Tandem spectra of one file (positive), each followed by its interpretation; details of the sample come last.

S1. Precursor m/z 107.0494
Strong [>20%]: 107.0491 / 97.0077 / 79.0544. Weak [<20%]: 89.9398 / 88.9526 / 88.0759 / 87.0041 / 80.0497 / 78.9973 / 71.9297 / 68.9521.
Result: Tentative composition C7H7O+. RT = 1.8 min

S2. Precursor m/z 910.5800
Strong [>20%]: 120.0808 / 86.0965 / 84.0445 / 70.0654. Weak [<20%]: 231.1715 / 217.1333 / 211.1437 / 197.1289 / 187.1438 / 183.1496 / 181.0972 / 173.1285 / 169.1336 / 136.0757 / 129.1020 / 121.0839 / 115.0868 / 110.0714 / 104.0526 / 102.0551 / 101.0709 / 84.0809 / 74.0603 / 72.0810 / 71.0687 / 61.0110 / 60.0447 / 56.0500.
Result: By mass alone: 169.1336 C9H17N2O+, 136.0757 C8H10NO+, 120.0808 C8H10N+, 115.0868 C5H11N2O+, 101.0709 C4H9N2O+, 86.0965 C5H12N+, 84.0809 C5H10N+, 84.0445 C4H6NO+, 72.0810 C4H10N+, 70.0654 C4H8N+, 56.0500 C3H6N+. No formula scored well. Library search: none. RT = 2.1 min

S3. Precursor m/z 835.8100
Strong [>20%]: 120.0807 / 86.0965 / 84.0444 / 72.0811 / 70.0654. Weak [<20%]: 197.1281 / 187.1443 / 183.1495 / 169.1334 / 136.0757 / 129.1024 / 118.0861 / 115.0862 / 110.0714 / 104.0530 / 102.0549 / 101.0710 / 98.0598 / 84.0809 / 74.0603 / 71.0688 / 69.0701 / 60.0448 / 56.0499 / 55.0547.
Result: By mass alone: 136.0757 C8H10NO+, 129.1024 C6H13N2O+, 120.0807 C8H10N+, 102.0549 C4H8NO2+, 101.0710 C4H9N2O+, 86.0965 C5H12N+, 84.0809 C5H10N+, 84.0444 C4H6NO+, 74.0603 C3H8NO+, 72.0811 C4H10N+, 70.0654 C4H8N+, 60.0448 C2H6NO+, 56.0499 C3H6N+. No formula scored well. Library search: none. RT = 2.2 min

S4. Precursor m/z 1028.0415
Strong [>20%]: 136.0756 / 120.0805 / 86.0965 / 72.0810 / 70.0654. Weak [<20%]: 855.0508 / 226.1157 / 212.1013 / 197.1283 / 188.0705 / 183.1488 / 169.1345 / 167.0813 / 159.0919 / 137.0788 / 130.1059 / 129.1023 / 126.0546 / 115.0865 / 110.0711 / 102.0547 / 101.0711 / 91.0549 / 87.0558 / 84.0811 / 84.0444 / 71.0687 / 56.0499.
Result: By mass alone: 159.0919 C10H11N2+, 136.0756 C8H10NO+, 129.1023 C6H13N2O+, 120.0805 C8H10N+, 110.0711 C5H8N3+, 101.0711 C4H9N2O+, 86.0965 C5H12N+, 84.0811 C5H10N+, 84.0444 C4H6NO+, 72.0810 C4H10N+, 70.0654 C4H8N+. No formula scored well. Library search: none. RT = 2.2 min

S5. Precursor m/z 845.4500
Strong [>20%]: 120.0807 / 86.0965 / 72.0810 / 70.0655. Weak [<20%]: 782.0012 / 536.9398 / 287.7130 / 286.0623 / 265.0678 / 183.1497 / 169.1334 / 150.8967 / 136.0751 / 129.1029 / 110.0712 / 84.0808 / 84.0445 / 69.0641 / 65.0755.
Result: By mass alone: 129.1029 C6H13N2O+, 120.0807 C8H10N+, 110.0712 C5H8N3+, 86.0965 C5H12N+, 84.0808 C5H10N+, 84.0445 C4H6NO+, 72.0810 C4H10N+, 70.0655 C4H8N+. No formula scored well. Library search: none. RT = 2.3 min

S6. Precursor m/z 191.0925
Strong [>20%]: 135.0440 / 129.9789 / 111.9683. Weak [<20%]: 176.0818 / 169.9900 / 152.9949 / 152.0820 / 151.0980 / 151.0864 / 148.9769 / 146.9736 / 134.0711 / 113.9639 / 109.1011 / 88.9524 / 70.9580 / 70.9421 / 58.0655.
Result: Tentative composition C9H11N4O+. The call may need more than this one scan. Some main peaks are unassigned, so the spectrum may be mixed. RT = 2.5 min

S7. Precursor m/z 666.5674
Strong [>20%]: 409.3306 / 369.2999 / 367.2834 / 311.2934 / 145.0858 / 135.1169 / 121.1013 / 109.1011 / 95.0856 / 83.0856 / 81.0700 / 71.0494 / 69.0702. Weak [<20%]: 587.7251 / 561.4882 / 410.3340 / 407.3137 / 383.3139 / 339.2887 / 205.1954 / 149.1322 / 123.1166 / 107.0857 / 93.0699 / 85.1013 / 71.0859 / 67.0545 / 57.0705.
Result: Tentative composition C40H76NO6+. RT = 2.7 min.
Peak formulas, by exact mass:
m/z 561.4882 C36H65O4+
m/z 409.3306 C25H45O4+
m/z 407.3137 C25H43O4+
m/z 383.3139 C23H43O4+
m/z 369.2999 C22H41O4+
m/z 367.2834 C22H39O4+
m/z 339.2887 C21H39O3+
m/z 311.2934 C20H39O2+
m/z 205.1954 C15H25+
m/z 149.1322 C11H17+
m/z 145.0858 C7H13O3+
m/z 135.1169 C10H15+
m/z 123.1166 C9H15+
m/z 121.1013 C9H13+
m/z 109.1011 C8H13+
m/z 107.0857 C8H11+
m/z 95.0856 C7H11+
m/z 93.0699 C7H9+
m/z 85.1013 C6H13+
m/z 83.0856 C6H11+
m/z 81.0700 C6H9+
m/z 71.0859 C5H11+
m/z 71.0494 C4H7O+
m/z 69.0702 C5H9+
m/z 67.0545 C5H7+
m/z 57.0705 C4H9+

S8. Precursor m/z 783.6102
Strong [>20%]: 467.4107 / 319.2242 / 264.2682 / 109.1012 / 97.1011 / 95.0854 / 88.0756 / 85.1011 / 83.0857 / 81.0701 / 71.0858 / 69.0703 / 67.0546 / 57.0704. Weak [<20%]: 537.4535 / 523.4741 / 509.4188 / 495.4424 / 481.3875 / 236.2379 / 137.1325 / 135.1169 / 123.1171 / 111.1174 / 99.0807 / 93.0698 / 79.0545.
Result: By mass alone: 137.1325 C10H17+, 135.1169 C10H15+, 123.1171 C9H15+, 111.1174 C8H15+, 109.1012 C8H13+, 99.0807 C6H11O+, 97.1011 C7H13+, 95.0854 C7H11+, 93.0698 C7H9+, 88.0756 C4H10NO+, 85.1011 C6H13+, 83.0857 C6H11+, 81.0701 C6H9+, 71.0858 C5H11+, 69.0703 C5H9+, 67.0546 C5H7+, 57.0704 C4H9+. No formula scored well. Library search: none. RT = 2.8 min

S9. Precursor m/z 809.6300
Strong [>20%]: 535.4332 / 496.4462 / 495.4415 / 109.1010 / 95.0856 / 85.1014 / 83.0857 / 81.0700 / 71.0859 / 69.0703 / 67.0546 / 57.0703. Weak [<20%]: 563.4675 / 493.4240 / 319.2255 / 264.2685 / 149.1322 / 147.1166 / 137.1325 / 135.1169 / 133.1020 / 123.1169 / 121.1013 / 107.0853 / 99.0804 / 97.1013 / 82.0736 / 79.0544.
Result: By mass alone: 149.1322 C11H17+, 147.1166 C11H15+, 137.1325 C10H17+, 135.1169 C10H15+, 123.1169 C9H15+, 121.1013 C9H13+, 109.1010 C8H13+, 107.0853 C8H11+, 99.0804 C6H11O+, 97.1013 C7H13+, 95.0856 C7H11+, 85.1014 C6H13+, 83.0857 C6H11+, 81.0700 C6H9+, 79.0544 C6H7+, 71.0859 C5H11+, 69.0703 C5H9+, 67.0546 C5H7+, 57.0703 C4H9+. No formula scored well. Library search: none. RT = 3.0 min

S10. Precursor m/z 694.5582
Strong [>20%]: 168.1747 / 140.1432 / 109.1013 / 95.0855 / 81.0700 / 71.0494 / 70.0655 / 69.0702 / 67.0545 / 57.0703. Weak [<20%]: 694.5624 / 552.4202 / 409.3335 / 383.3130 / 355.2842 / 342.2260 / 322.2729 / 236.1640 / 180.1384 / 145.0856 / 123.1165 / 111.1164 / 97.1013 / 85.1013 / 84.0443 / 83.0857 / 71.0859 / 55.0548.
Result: By mass alone: 168.1747 C11H22N+, 140.1432 C9H18N+, 123.1165 C9H15+, 111.1164 C8H15+, 109.1013 C8H13+, 97.1013 C7H13+, 95.0855 C7H11+, 85.1013 C6H13+, 84.0443 C4H6NO+, 83.0857 C6H11+, 81.0700 C6H9+, 71.0859 C5H11+, 71.0494 C4H7O+, 70.0655 C4H8N+, 69.0702 C5H9+, 67.0545 C5H7+, 57.0703 C4H9+, 55.0548 C4H7+. Tentative formulas, best first: C41H76NO7+ (score 0.19, explains 97%). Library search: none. RT = 3.0 min

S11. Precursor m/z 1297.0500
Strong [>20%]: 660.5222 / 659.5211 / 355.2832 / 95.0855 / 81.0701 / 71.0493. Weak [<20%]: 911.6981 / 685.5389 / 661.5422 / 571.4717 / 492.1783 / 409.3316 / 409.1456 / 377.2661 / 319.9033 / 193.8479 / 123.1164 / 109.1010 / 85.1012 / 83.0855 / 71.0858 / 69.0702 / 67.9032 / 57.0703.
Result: By mass alone: 123.1164 C9H15+, 109.1010 C8H13+, 95.0855 C7H11+, 85.1012 C6H13+, 83.0855 C6H11+, 81.0701 C6H9+, 71.0858 C5H11+, 71.0493 C4H7O+, 69.0702 C5H9+, 57.0703 C4H9+. No formula scored well. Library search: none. RT = 3.0 min

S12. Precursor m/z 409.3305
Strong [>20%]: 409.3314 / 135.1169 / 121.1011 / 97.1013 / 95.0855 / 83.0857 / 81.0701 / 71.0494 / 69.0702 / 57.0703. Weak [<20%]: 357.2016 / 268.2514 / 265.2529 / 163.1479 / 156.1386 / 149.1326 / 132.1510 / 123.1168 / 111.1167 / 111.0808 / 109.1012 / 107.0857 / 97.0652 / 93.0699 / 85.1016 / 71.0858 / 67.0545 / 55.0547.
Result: Composition C25H45O4+; not identified further. (p = 0.98). RT = 3.0 min.
Peak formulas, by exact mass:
m/z 409.3314 precursor
m/z 265.2529 C18H33O+
m/z 135.1169 C10H15+
m/z 123.1168 C9H15+
m/z 121.1011 C9H13+
m/z 111.1167 C8H15+
m/z 109.1012 C8H13+
m/z 107.0857 C8H11+
m/z 97.1013 C7H13+
m/z 95.0855 C7H11+
m/z 93.0699 C7H9+
m/z 83.0857 C6H11+
m/z 81.0701 C6H9+
m/z 71.0858 C5H11+
m/z 71.0494 C4H7O+
m/z 69.0702 C5H9+
m/z 67.0545 C5H7+
m/z 57.0703 C4H9+
m/z 55.0547 C4H7+

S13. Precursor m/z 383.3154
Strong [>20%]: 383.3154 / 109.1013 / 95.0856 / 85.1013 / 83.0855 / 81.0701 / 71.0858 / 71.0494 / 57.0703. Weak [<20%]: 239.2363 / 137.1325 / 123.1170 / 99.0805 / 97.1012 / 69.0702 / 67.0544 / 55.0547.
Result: Likely formula C23H44O5 ([M+H-H2O]+, ion C23H43O4+). Likely class: Glycerolipids. (p = 0.82). RT = 3.0 min.
Peak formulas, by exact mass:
m/z 383.3154 precursor
m/z 239.2363 C16H31O+
m/z 123.1170 C9H15+
m/z 109.1013 C8H13+
m/z 97.1012 C7H13+
m/z 95.0856 C7H11+
m/z 85.1013 C6H13+
m/z 83.0855 C6H11+
m/z 81.0701 C6H9+
m/z 71.0858 C5H11+
m/z 71.0494 C4H7O+
m/z 69.0702 C5H9+
m/z 67.0544 C5H7+
m/z 57.0703 C4H9+

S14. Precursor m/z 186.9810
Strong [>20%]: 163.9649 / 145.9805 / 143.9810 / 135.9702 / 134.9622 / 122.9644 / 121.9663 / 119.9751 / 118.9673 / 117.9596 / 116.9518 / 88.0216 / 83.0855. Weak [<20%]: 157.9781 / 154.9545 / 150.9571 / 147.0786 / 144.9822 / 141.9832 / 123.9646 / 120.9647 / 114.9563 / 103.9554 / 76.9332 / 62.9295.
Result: Reads as inorganic or metal-containing ion. (p = 0.80). RT = 3.0 min

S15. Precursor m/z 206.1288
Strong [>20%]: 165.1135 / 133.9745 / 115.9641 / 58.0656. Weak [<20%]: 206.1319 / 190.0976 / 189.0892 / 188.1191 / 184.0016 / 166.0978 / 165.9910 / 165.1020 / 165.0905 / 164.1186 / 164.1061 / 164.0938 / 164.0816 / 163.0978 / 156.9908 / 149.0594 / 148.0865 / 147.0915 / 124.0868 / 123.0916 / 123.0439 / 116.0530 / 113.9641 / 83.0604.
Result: Mass differences fit C2H2O to 164.1186. By mass alone: 165.1135 C8H13N4+, 163.0978 C8H11N4+, 148.0865 C8H10N3+, 147.0915 C9H11N2+, 124.0868 C6H10N3+, 83.0604 C4H7N2+, 58.0656 C3H8N+. No formula scored well. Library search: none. RT = 3.1 min

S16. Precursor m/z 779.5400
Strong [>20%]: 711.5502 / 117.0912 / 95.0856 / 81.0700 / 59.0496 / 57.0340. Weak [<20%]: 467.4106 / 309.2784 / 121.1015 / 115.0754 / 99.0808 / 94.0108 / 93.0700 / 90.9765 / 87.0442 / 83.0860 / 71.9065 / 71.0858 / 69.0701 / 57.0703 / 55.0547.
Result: By mass alone: 121.1015 C9H13+, 117.0912 C6H13O2+, 115.0754 C6H11O2+, 99.0808 C6H11O+, 95.0856 C7H11+, 93.0700 C7H9+, 87.0442 C4H7O2+, 83.0860 C6H11+, 81.0700 C6H9+, 71.0858 C5H11+, 69.0701 C5H9+, 59.0496 C3H7O+, 57.0703 C4H9+, 57.0340 C3H5O+, 55.0547 C4H7+. No formula scored well. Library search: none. RT = 3.2 min

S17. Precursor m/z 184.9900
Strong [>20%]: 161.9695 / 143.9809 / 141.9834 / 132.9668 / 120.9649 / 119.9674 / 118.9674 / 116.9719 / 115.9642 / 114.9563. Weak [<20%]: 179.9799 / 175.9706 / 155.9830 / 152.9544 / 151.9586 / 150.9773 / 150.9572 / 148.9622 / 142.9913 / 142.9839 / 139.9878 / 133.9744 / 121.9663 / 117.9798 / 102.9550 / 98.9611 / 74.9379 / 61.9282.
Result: Reads as inorganic or metal-containing ion. (p = 0.80). RT = 3.3 min

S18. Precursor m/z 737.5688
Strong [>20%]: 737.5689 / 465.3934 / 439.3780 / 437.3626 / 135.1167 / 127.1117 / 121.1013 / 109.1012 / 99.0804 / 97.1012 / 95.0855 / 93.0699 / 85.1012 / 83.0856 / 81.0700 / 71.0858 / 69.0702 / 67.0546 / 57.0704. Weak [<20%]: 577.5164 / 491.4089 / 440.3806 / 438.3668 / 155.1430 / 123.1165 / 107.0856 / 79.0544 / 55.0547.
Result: By mass alone: 155.1430 C10H19O+, 135.1167 C10H15+, 127.1117 C8H15O+, 123.1165 C9H15+, 121.1013 C9H13+, 109.1012 C8H13+, 107.0856 C8H11+, 99.0804 C6H11O+, 97.1012 C7H13+, 95.0855 C7H11+, 93.0699 C7H9+, 85.1012 C6H13+, 83.0856 C6H11+, 81.0700 C6H9+, 79.0544 C6H7+, 71.0858 C5H11+, 69.0702 C5H9+, 67.0546 C5H7+, 57.0704 C4H9+, 55.0547 C4H7+. Tentative formulas, best first: C42H77N2O8+ (score 0.23, explains 97%); C47H77O6+ (score 0.09, explains 97%). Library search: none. RT = 3.3 min

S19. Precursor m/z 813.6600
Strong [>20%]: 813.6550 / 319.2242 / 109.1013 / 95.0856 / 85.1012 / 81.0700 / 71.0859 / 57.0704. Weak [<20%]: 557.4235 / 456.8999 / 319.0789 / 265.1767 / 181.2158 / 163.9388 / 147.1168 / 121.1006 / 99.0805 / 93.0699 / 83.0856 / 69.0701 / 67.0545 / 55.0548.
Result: By mass alone: 147.1168 C11H15+, 121.1006 C9H13+, 109.1013 C8H13+, 99.0805 C6H11O+, 95.0856 C7H11+, 93.0699 C7H9+, 85.1012 C6H13+, 83.0856 C6H11+, 81.0700 C6H9+, 71.0859 C5H11+, 69.0701 C5H9+, 67.0545 C5H7+, 57.0704 C4H9+, 55.0548 C4H7+. No formula scored well. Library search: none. RT = 3.3 min

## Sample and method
Acquired on: Q Exactive
Sample: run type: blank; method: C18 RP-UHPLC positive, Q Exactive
Dataset: cheese cultures - Jan 2018
